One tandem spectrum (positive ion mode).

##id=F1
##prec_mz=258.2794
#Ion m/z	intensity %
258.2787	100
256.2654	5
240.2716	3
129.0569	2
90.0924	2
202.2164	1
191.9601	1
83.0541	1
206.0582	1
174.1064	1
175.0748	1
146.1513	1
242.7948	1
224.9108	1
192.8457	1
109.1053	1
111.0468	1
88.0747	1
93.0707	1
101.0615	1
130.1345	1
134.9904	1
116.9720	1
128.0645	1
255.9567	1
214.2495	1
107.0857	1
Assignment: Ion formula probably C16H36NO+. It comes off at 4.0 min.

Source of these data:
Organism or sample type: Homo sapiens
MS platform: maXis
Method: maXis QTOF LC-MS
Project: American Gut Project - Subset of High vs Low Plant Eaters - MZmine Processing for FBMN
